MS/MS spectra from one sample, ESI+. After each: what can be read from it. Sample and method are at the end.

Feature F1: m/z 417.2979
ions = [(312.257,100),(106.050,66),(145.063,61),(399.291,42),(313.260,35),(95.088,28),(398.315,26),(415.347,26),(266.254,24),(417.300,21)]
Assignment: The ion is C21H41N2O6+. This scan alone may not settle the call. Elutes at 436 s.

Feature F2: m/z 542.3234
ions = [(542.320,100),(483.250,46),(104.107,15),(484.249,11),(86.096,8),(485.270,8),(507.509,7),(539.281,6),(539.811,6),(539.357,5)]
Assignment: Probably LPC 18:2, C26H50NO7P, as [M+Na]+. Another ion of the same compound would help confirm this. Confidence 0.83. Elutes at 438 s.
Peak assignments: 86.096 = C5H12N+ | 104.107 = C5H14NO+ | 483.250 = C23H41NaO7P+ (loss of C3H9N) | 484.249 = C22H40NNaO7P+ (loss of C4H10) | 542.320 = precursor

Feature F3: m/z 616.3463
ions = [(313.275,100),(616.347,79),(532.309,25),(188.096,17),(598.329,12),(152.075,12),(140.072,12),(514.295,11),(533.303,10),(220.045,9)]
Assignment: Best ion formula, uncertain: C27H55NO12P+. Confidence 0.58. Elutes at 439 s.
Candidates for C27H54NO12P [M+H]+, with the chance of each: CCCCCCCCCCCCCCCC(=O)OCC(O)COP(=O)(O)OCCNCC1(O)OCC(O)C(O)C1O (0.15) | CCCCCCCCCCCCCCCC(=O)OC(CO)COP(=O)(O)OCCNCC1(O)OCC(O)C(O)C1O (0.04) | not listed (0.81)
Peak assignments: 140.072 = C7H10NO2+ | 313.275 = C19H37O3+ | 514.295 = C26H45NO7P+ | 616.347 = precursor

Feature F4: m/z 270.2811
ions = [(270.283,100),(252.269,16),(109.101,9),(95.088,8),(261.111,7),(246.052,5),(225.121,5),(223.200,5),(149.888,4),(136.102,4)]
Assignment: Best ion formula, uncertain: C17H36NO+. Elutes at 442 s.

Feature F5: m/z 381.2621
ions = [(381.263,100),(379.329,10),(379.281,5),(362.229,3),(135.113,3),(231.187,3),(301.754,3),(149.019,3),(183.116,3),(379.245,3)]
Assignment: Best ion formula, uncertain: C20H38NaO5+. Another ion of the same compound would help confirm this. Elutes at 439 s.

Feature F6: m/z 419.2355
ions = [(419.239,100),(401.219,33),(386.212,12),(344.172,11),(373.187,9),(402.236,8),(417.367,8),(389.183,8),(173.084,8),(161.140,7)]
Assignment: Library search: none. Formula: undetermined. Low-mass fragments fit 161.140 C6H17N4O+. Elutes at 448 s.

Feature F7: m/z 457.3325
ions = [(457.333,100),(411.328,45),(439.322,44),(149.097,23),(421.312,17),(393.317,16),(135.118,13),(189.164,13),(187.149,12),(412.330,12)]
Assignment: C29H45O4+; most likely C29H44O4 as [M+H]+. No structure assigned. Confidence 0.79. Elutes at 433 s.
Peak assignments: 135.118 = C10H15+ | 149.097 = C10H13O+ | 187.149 = C14H19+ | 189.164 = C14H21+ | 393.317 = C28H41O+ (loss of CH2O2 + H2O) | 411.328 = C28H43O2+ (loss of CH2O2) | 421.312 = C29H41O2+ (loss of 2 H2O) | 439.322 = C29H43O3+ (loss of H2O)

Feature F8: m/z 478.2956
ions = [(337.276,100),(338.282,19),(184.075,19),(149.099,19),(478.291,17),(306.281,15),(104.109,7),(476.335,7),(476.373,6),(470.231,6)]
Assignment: Best ion formula, uncertain: C23H45NO7P+. Class: Glycerophospholipids. Confidence 0.84. Elutes at 427 s.
Peak assignments: 104.109 = C5H14NO+ | 306.281 = C20H36NO+ | 337.276 = C21H37O3+ | 338.282 = C17H41NO3P+ | 478.291 = precursor

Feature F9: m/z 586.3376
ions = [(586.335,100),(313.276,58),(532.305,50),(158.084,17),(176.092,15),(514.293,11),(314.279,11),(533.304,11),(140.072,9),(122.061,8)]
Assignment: C26H53NO11P+; most likely C26H52NO11P as [M+H]+. No structure assigned. Confidence 0.79. Elutes at 443 s.
Peak assignments: 122.061 = C7H8NO+ | 140.072 = C7H10NO2+ | 176.092 = C7H14NO4+ | 313.276 = C19H37O3+ | 514.293 = C26H45NO7P+ (loss of H8O4) | 532.305 = C26H47NO8P+ (loss of 3 H2O) | 586.335 = precursor

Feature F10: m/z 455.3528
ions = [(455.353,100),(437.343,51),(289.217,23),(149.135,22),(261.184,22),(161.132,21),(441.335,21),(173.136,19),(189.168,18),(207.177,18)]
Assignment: Tentatively Hederagenin, CC1(C)CCC2(C(=O)O)CCC3(C)C(=CCC4C5(C)CCC(O)C(C)(CO)C5CCC43C)C2C1 (C30H48O4, [M+H-H2O]+). Confidence 0.61. Elutes at 425 s.
Candidates, with the chance of each: Hederagenin, CC1(C)CCC2(C(=O)O)CCC3(C)C(=CCC4C5(C)CCC(O)C(C)(CO)C5CCC43C)C2C1 as [M+H-H2O]+ (0.61) | Katononic acid, CC1(C(=O)O)CCC2(C)CCC3(C)C(=CCC4C5(C)CCC(=O)C(C)(C)C5CCC43C)C2C1 as [M+H]+ (0.05) | not listed (0.34)
Peak assignments: 161.132 = C12H17+ | 207.177 = C14H23O+ | 261.184 = C17H25O2+ | 289.217 = C19H29O2+ | 437.343 = C30H45O2+ (loss of H2O) | 441.335 = C29H45O3+ (loss of CH2) | 455.353 = precursor

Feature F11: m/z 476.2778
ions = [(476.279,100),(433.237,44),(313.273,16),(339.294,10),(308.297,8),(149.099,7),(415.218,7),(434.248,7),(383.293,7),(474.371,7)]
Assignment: A weak lead: LPE 16:0, C21H44NO7P, [M+Na]+. Confidence 0.65. Elutes at 452 s.
Peak assignments: 308.297 = C20H38NO+ | 313.273 = C19H37O3+ | 383.293 = C19H44O5P+ (loss of C2NNaO2) | 433.237 = C19H39NaO7P+ (loss of C2H5N) | 476.279 = precursor

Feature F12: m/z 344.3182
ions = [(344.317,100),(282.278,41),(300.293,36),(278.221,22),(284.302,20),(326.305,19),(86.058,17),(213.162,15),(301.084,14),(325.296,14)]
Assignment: A weak lead: Cer 20:0;O2, C20H41NO3, [M+H]+. Elutes at 445 s.

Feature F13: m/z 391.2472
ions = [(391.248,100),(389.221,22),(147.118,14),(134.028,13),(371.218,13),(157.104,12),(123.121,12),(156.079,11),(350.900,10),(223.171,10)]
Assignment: Best ion formula, uncertain: C23H35O5+. This scan alone may not settle the call. Elutes at 430 s.

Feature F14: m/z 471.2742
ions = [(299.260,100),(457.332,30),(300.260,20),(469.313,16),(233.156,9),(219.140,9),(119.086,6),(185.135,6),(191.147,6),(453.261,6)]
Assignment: A weak lead: LPG 15:0, C21H43O9P, [M+H]+. This scan alone may not settle the call. Confidence 0.69. Elutes at 432 s.
Peak assignments: 119.086 = C9H11+ | 219.140 = C14H19O2+ | 233.156 = C15H21O2+ | 299.260 = C18H35O3+ | 453.261 = C21H42O8P+ (loss of H2O)

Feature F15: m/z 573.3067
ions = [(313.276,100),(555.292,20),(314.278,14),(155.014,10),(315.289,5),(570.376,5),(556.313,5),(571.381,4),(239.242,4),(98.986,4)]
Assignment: Probably LPI 16:0, C25H49O12P, as [M+H]+. Confidence 0.83. Elutes at 441 s.
Peak assignments: 313.276 = C19H37O3+ | 315.289 = C19H39O3+ | 555.292 = C25H48O11P+ (loss of H2O)

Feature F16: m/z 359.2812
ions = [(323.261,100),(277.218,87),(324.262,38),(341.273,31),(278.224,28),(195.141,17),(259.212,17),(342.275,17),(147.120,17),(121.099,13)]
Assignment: Best ion formula, uncertain: C20H39O5+. Confidence 0.60. Elutes at 440 s.
Peak assignments: 277.218 = C18H29O2+ (loss of C2H10O3) | 323.261 = C20H35O3+ (loss of 2 H2O) | 341.273 = C20H37O4+ (loss of H2O)

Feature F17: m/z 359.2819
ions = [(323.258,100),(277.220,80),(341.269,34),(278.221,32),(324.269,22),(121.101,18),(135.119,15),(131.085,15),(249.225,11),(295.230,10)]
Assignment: Best ion formula, uncertain: C20H39O5+. This scan alone may not settle the call. Confidence 0.82. Elutes at 441 s.
Peak assignments: 121.101 = C9H13+ | 131.085 = C10H11+ | 277.220 = C18H29O2+ (loss of C2H10O3) | 295.230 = C18H31O3+ (loss of C2H8O2) | 323.258 = C20H35O3+ (loss of 2 H2O) | 341.269 = C20H37O4+ (loss of H2O)

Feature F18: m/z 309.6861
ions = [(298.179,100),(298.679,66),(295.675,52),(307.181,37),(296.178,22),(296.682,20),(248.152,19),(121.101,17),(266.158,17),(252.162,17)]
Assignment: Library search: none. Formula: undetermined. Elutes at 434 s.

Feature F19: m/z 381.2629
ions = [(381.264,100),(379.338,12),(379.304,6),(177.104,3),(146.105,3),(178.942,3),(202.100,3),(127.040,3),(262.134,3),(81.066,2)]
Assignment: Best ion formula, uncertain: C22H37O5+. Another ion of the same compound would help confirm this. Elutes at 442 s.

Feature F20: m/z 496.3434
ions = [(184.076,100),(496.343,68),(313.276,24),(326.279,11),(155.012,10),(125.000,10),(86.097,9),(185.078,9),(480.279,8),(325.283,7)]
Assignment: Best ion formula, uncertain: C24H51NO7P+. Class: Glycerophospholipids. Confidence 0.89. Elutes at 449 s.
Peak assignments: 86.097 = C5H12N+ | 125.000 = C2H6O4P+ | 184.076 = C12H10NO+ | 313.276 = C19H37O3+ | 496.343 = precursor

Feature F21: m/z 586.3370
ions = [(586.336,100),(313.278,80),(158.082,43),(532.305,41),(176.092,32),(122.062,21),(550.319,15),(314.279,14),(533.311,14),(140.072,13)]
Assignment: C26H53NO11P+; most likely C26H52NO11P as [M+H]+. No structure assigned. Confidence 0.78. Elutes at 441 s.
Peak assignments: 140.072 = C7H10NO2+ | 158.082 = C7H12NO3+ | 176.092 = C7H14NO4+ | 532.305 = C26H47NO8P+ (loss of 3 H2O) | 550.319 = C26H49NO9P+ (loss of 2 H2O) | 586.336 = precursor

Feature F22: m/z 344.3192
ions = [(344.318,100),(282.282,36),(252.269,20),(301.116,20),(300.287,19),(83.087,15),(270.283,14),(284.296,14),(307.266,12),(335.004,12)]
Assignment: The ion is C20H42NO3+. This scan alone may not settle the call. Elutes at 444 s.

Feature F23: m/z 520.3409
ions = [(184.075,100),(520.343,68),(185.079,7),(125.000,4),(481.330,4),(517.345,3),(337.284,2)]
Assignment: C26H51NO7P+; most likely C26H50NO7P as [M+H]+. No structure assigned. Confidence 0.95. Elutes at 428 s.

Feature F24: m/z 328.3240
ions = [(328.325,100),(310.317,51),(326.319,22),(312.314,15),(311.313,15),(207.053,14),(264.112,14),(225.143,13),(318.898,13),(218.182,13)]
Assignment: The ion is C20H42NO2+. This scan alone may not settle the call. Elutes at 448 s.

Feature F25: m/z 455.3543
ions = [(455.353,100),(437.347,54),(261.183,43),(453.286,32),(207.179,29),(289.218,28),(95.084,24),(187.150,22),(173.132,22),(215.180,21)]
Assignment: The ion is C30H47O3+. Elutes at 426 s.

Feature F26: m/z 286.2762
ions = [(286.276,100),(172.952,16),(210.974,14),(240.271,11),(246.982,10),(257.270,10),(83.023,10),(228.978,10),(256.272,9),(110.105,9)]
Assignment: Best ion formula, uncertain: C17H36NO2+. This scan alone may not settle the call. Elutes at 427 s.

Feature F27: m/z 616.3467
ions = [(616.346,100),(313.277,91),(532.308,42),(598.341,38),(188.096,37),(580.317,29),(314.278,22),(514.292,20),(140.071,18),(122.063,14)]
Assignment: C27H55NO12P+; most likely C27H54NO12P as [M+H]+. No structure assigned. Confidence 0.81. Elutes at 438 s.
Candidates for C27H54NO12P [M+H]+, with the chance of each: CCCCCCCCCCCCCCCC(=O)OCC(O)COP(=O)(O)OCCNCC1(O)OCC(O)C(O)C1O (0.34) | CCCCCCCCCCCCCCCC(=O)OC(CO)COP(=O)(O)OCCNCC1(O)OCC(O)C(O)C1O (0.12) | not listed (0.54)
Peak assignments: 140.071 = C7H10NO2+ | 313.277 = C19H37O3+ | 532.308 = C26H47NO8P+ (loss of CH8O4) | 598.341 = C27H53NO11P+ (loss of H2O) | 616.346 = precursor

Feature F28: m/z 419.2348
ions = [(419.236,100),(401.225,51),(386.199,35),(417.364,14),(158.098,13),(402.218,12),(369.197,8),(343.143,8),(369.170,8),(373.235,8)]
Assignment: C26H31N2O3+; most likely C26H30N2O3 as [M+H]+. No structure assigned. This scan alone may not settle the call. Confidence 0.76. Elutes at 447 s.
Peak assignments: 158.098 = C11H12N+ | 369.197 = C25H25N2O+ (loss of CH6O2) | 401.225 = C26H29N2O2+ (loss of H2O) | 419.236 = precursor

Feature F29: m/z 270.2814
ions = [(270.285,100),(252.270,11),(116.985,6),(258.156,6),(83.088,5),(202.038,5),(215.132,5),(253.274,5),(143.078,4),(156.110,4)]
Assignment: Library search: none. Formula: undetermined. Losses from the precursor: H2O to 252.270. Elutes at 440 s.

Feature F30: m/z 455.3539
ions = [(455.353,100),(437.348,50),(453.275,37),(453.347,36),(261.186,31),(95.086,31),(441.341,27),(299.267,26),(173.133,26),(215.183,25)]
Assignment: Best ion formula, uncertain: C30H47O3+. Elutes at 427 s.

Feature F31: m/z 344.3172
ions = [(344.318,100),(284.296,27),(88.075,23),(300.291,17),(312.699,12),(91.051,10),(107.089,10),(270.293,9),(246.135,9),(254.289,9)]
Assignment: Best ion formula, uncertain: C20H42NO3+. Elutes at 444 s.

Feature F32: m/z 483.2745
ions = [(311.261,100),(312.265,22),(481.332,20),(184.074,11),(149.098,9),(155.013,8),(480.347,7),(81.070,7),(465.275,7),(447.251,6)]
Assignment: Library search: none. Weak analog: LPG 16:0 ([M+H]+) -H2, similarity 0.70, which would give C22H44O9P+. Formula: undetermined. Elutes at 429 s.

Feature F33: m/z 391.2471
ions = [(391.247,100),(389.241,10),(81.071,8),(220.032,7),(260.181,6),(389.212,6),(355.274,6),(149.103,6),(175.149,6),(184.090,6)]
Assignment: Best ion formula, uncertain: C23H35O5+. This scan alone may not settle the call. Elutes at 428 s.

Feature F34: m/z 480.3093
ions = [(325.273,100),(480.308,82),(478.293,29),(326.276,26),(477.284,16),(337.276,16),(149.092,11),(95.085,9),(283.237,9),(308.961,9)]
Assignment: Best ion formula, uncertain: C23H47NO7P+. Confidence 0.58. Elutes at 446 s.
Peak assignments: 95.085 = C7H11+ | 325.273 = C20H37O3+ | 337.276 = C21H37O3+ | 480.308 = precursor

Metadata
Organism: Mus musculus
MS platform: maXis
Preparation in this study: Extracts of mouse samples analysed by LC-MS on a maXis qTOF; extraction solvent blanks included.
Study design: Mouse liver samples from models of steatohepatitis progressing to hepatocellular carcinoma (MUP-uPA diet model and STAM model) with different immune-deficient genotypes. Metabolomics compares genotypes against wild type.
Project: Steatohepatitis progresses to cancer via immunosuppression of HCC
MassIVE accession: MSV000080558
